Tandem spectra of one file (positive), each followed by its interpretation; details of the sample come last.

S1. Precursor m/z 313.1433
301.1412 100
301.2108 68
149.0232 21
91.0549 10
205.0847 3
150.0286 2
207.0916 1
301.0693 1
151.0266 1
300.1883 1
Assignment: Composition C19H21O4+; not identified further. A better scan would help confirm this. RT = 2.2 min

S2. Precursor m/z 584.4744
584.4720 100 C30H66NO9+ precursor
371.2274 35 C16H35O9+
546.3546 16
133.0857 9 C6H13O3+
487.2783 8
177.1119 6 C8H17O4+
567.4460 4 C30H63O9+ (NH3 lost)
540.4470 4
89.0603 3 C4H9O2+
327.2010 2 C14H31O8+
551.4352 2
313.2059 2
551.2408 1
221.1368 1 C10H21O5+
283.1736 1
582.6160 1
331.2184 1
534.2875 1
Assignment: Tentatively CCCCCCCCCCCCCCOCCOCCOCCOCCOCCOCCOCCOCCO or a related isomer (C30H62O9, [M+NH4]+). Class: Organooxygen compounds. Confidence 0.51. RT = 2.3 min.
Chance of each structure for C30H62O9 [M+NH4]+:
42% CCCCCCCCCCCCCCOCCOCCOCCOCCOCCOCCOCCOCCO
5% CCCCCCCCCCCCC(C)OCCOCCOCCOCCOCCOCCOCCOCCO (in silico)
53% something else

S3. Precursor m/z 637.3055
637.3055 100 C33H51O8P2+ precursor
581.2430 52 C29H43O8P2+ (C4H8 lost)
525.1806 16 C25H35O8P2+
393.0864 5 C15H23O8P2+
337.0237 4
501.3780 4
604.3174 3
469.1187 3 C21H27O8P2+
517.3519 2
635.2801 1
239.0460 1
561.3876 1
Assignment: Ion formula probably C33H51O8P2+. This ion alone may not settle the call. Confidence 0.76. RT = 2.5 min

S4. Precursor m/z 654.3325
637.3044 100 C33H51O8P2+ (NH3 lost)
581.2415 91 C29H43O8P2+ (C4H11N lost)
525.1790 28 C25H35O8P2+
639.1469 24
654.3312 18 C33H54NO8P2+ precursor
639.5544 17
639.3384 15
638.7625 11
393.0858 11 C15H23O8P2+
638.3668 11
638.9662 11
337.0230 9 C11H15O8P2+
469.1177 9 C21H27O8P2+
635.2797 6
582.2518 3
638.5842 2
582.8187 2
583.1850 2
Assignment: Tentatively CC(C)(C)c1ccc(OP2(=O)OCC3(CO2)COP(=O)(Oc2ccc(C(C)(C)C)cc2C(C)(C)C)OC3)c(C(C)(C)C)c1 (C33H50O8P2, [M+NH4]+). Confidence 0.61. RT = 2.7 min.
Chance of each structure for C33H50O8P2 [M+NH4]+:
61% CC(C)(C)c1ccc(OP2(=O)OCC3(CO2)COP(=O)(Oc2ccc(C(C)(C)C)cc2C(C)(C)C)OC3)c(C(C)(C)C)c1
39% something else

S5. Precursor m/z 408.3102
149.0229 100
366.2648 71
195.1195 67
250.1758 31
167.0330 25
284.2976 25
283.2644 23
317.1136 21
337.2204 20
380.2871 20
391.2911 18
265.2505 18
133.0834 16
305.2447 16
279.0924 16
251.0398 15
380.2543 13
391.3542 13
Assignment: Composition C24H42NO4+; not identified further. RT = 3.1 min

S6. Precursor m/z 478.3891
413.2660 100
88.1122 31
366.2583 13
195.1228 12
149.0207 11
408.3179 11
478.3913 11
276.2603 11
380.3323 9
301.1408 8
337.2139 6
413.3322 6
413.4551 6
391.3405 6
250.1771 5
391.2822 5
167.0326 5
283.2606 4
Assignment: Ion formula probably C29H52NO4+. Much of the strong signal is not assigned to this ion. RT = 3.1 min

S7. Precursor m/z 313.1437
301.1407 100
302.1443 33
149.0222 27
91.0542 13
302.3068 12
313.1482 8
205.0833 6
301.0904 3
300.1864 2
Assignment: Composition C19H21O4+; not identified further. A better scan would help confirm this. RT = 3.2 min

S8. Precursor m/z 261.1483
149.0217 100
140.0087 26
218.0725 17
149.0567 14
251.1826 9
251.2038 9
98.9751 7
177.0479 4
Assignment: Ion formula probably C16H21O3+. A better scan would help confirm this. Much of the strong signal is not assigned to this ion. RT = 3.3 min

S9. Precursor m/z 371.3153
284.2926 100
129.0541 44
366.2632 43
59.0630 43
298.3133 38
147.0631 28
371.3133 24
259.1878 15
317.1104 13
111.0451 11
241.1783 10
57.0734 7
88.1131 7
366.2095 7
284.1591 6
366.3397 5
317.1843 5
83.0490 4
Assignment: Composition C22H43O4+; not identified further. A better scan would help confirm this. RT = 3.3 min

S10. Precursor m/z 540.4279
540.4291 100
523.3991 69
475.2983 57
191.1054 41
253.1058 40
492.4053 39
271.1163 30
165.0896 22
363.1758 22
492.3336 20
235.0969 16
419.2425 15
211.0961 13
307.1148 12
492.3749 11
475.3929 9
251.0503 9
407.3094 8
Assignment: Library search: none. Formula: undetermined. Neutral losses: NH3 to 523.3991. RT = 3.5 min

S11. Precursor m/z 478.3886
88.1125 100 C5H14N+
413.2645 61
478.3896 25 C29H52NO4+ precursor
449.3398 19
301.1395 6
384.3456 2
464.3768 2
464.3983 2
367.2613 1
Assignment: Ion formula probably C29H52NO4+. A better scan would help confirm this. Confidence 0.80. RT = 3.5 min

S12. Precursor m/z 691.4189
413.2661 100
301.1402 37 C16H22NaO4+
691.4200 30 C40H60NaO8+ precursor
490.3954 4
311.3008 3
294.2054 1
490.3065 1
Assignment: Ion formula probably C40H60NaO8+. Confidence 0.74. RT = 3.6 min

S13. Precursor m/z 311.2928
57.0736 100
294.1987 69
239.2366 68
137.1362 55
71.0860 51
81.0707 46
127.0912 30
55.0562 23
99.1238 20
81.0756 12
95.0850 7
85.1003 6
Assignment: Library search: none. Formula: undetermined. Fragments with one fitting formula: 95.0850 C7H11+, 85.1003 C6H13+, 71.0860 C5H11+. RT = 3.9 min

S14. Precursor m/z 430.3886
430.3882 100 C25H52NO4+ precursor
297.2777 18 C19H37O2+
409.3291 17
174.1479 14 C9H20NO2+
392.2862 6
149.0221 5
156.1369 4
338.3410 4 C22H44NO+ (C3H8O3 lost)
150.0256 3
387.2366 2
413.3622 2 C25H49O4+ (NH3 lost)
369.3333 1
239.2373 1 C16H31O+
167.0308 1
280.1609 1
409.2104 1
382.2755 1
412.3796 1 C25H50NO3+ (H2O lost)
Assignment: Ion formula probably C25H52NO4+. A better scan would help confirm this. Confidence 0.76. RT = 4.0 min

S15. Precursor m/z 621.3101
621.3087 100 C33H51O7P2+ precursor
417.1585 48 C19H31O6P2+
509.1829 21 C25H35O7P2+
467.2451 20 C25H41O4P2+
427.2472 18
565.2415 16
453.1212 6 C21H27O7P2+
223.0506 6 C11H12O3P+
279.1132 5
335.1775 5
271.2046 4 C19H27O+
215.1413 2
228.9996 1
433.1525 1
377.0900 1
467.3542 1
247.0121 1
361.0971 1
Assignment: C33H51O7P2+; most likely C33H50O7P2 as [M+H]+. No structure assigned. Class: Benzene and substituted derivatives. A better scan would help confirm this. Confidence 0.89. RT = 4.6 min.
Chance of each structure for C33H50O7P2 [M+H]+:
29% CC(C)(C)c1ccc(OP2OCC3(CO2)COP(=O)(Oc2ccc(C(C)(C)C)cc2C(C)(C)C)OC3)c(C(C)(C)C)c1
3% CC(C)(C)c1ccc(OP2(=O)OCC3(CO2)COP(=O)(c2ccc(C(C)(C)C)cc2C(C)(C)C)OC3)c(C(C)(C)C)c1 (in silico)
68% something else

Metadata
Organism: Mus musculus
Material: retinal tissue
Method: QTOF positive mode
Time: 1 year old
Sex: female
Study: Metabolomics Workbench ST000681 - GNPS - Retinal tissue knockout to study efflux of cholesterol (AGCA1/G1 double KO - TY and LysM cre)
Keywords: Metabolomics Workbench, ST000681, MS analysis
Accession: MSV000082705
